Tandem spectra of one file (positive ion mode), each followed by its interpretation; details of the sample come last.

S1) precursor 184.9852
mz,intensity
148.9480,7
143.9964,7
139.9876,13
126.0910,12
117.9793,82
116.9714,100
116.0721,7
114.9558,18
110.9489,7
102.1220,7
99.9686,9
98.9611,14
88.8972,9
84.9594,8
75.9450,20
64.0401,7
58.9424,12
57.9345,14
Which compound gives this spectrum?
Reads as inorganic or metal-containing ion. Retention 666 s. Collision energy 35.

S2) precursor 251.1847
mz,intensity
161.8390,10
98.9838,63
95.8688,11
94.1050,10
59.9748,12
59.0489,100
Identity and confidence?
Ion formula probably C12H27O5+. This scan alone may not settle the call. Much of the strong signal is not assigned to this ion. Retention 665 s. Collision energy 35.

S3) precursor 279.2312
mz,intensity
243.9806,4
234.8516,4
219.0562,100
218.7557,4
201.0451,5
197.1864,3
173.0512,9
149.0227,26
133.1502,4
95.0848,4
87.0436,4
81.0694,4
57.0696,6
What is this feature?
Ion formula C18H31O2+; adduct and structure open. This ion alone may not settle the call. The spectrum may be mixed. Retention 668 s. Collision energy 35.

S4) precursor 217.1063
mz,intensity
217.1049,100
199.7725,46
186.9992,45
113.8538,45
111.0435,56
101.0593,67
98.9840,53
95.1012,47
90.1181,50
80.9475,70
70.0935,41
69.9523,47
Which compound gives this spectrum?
Ion formula probably C10H17O5+. This scan alone may not settle the call. Much of the strong signal is not assigned to this ion. Retention 665 s. Collision energy 35.

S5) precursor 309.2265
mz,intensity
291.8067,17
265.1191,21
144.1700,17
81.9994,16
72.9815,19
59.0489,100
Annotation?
Tentatively PPG (5), CC(O)COC(C)COC(C)COC(C)COC(C)CO (C15H32O6, [M+H]+). Retention 667 s. Collision energy 35.
Chance of each structure for C15H32O6 [M+H]+: PPG (5), CC(O)COC(C)COC(C)COC(C)COC(C)CO, p=0.69; other, p=0.31
Assigned peaks: m/z 59.0489 C3H7O+

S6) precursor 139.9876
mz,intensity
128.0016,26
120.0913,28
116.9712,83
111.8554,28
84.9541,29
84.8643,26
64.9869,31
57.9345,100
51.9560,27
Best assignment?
Reads as inorganic or metal-containing ion. Retention 665 s. Collision energy 35.

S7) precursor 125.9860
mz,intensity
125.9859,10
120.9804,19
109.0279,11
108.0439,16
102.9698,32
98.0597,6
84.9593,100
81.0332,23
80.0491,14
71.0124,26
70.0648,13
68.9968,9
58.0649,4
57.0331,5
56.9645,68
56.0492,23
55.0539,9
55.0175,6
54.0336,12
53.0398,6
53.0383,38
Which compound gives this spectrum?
Probably not a sample metabolite as such: calcium adduct ion, CaC3H4NO2+. The spectrum may be mixed. Retention 667 s. Collision energy 35.

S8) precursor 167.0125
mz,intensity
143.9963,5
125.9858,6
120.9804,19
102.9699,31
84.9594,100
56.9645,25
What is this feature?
Probably not a sample metabolite as such: calcium adduct ion, CaC5H7N2O2+. Retention 667 s. Collision energy 35.

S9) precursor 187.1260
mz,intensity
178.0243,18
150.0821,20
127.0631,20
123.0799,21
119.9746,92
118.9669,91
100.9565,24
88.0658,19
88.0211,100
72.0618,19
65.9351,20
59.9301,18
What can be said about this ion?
Ion formula probably C9H19N2S+. Much of the strong signal is not assigned to this ion. Retention 666 s. Collision energy 35.

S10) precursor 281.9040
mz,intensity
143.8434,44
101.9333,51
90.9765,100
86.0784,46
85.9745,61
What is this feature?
Reads as inorganic or metal-containing ion. Retention 667 s. Collision energy 35.

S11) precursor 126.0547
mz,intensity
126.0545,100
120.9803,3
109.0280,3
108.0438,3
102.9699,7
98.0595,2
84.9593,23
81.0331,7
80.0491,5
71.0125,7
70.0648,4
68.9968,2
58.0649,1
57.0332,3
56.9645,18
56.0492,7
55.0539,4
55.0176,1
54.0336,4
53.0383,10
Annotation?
Ion C6H8NO2+, likely [M+H]+ of C6H7NO2; structure open. Retention 666 s. Collision energy 35.
Chance of each structure for C6H7NO2 [M+H]+: 7-methyl-4H-1,4-oxazepin-5-one, CC1=CC(=O)NC=CO1, p=0.09; 2-methyl-4H-1,4-oxazepin-5-one, CC1=CNC(=O)C=CO1, p=0.06; Cc1occc(=O)c1N (in silico), p=0.04; 2-methyl-1,4-oxazepin-6-ol, CC1=CN=CC(O)=CO1, p=0.03; Cc1c(N)occc1=O (in silico), p=0.03; other, p=0.75
Assigned peaks: m/z 53.0383 C4H5+ loss of C2H3NO2; m/z 54.0336 C3H4N+ loss of C3H4O2; m/z 55.0176 C3H3O+ loss of C3H5NO; m/z 55.0539 C4H7+ loss of C2HNO2; m/z 56.0492 C3H6N+ loss of C3H2O2; m/z 57.0332 C3H5O+ loss of C3H3NO; m/z 68.9968 C3HO2+ loss of C3H7N; m/z 70.0648 C4H8N+ loss of C2O2; m/z 71.0125 C3H3O2+ loss of C3H5N; m/z 80.0491 C5H6N+ loss of CH2O2; m/z 81.0331 C5H5O+ loss of CH3NO; m/z 98.0595 C5H8NO+ loss of CO; m/z 108.0438 C6H6NO+ loss of H2O; m/z 109.0280 C6H5O2+ loss of NH3; m/z 126.0545 C6H8NO2+ precursor

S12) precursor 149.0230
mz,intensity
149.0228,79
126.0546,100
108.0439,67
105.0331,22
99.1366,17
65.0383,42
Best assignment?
Ion formula C8H5O3+; adduct and structure open. This scan alone may not settle the call. Much of the strong signal is not assigned to this ion. The spectrum may be mixed. Retention 668 s. Collision energy 35.

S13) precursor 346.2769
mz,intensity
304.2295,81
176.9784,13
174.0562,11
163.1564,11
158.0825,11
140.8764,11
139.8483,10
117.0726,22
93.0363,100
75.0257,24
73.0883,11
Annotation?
Mass differences fit C3H6 to 304.2295. Tentative formulas, best first: C19H40NO2S+ (score 0.25, explains 61%). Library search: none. Retention 666 s. Collision energy 35.

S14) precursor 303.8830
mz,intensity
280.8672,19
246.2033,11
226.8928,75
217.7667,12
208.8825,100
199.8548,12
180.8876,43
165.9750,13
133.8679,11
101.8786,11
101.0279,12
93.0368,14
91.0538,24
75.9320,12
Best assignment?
Reads as inorganic or metal-containing ion. Retention 668 s. Collision energy 35.

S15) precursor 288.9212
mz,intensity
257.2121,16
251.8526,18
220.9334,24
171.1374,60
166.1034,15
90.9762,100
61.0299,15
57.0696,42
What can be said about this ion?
No confident formula. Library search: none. Retention 667 s. Collision energy 35.

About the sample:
Species: Homo sapiens
Instrument: Obitrap ID-X Tribrid
Material: tibial bone
Method: HILIC, positive ESI, metabolomics
Decomposition stage: Fresh
Clinical group: deceased body donor
Time: 2-10 days (fresh, pre-placement)
Title: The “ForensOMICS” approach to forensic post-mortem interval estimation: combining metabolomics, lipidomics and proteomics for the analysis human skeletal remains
